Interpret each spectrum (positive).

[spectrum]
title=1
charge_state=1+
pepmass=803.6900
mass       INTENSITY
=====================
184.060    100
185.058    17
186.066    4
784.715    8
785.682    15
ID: Ion formula probably C46H94N2O6P+. The selected precursor is its M+2 isotope peak. It comes off at 24.0 min.

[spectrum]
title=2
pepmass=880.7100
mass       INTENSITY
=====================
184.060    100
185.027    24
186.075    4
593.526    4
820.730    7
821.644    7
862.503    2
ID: Ion formula probably C52H99NO7P+. A better scan would help confirm this. It comes off at 24.0 min.
Peak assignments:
184.060 C8H10NO4+
821.644 C49H90O7P+

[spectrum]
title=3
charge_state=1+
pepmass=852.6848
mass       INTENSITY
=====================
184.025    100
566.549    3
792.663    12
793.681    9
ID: Ion formula probably C50H95NO7P+. A better scan would help confirm this. It comes off at 24.0 min.

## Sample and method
Organism: Homo sapiens
MS platform: LTQ Velos ETD
Method: LC-MS/MS lipidomics positive mode
Clinical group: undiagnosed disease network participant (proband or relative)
Material: blood plasma
Data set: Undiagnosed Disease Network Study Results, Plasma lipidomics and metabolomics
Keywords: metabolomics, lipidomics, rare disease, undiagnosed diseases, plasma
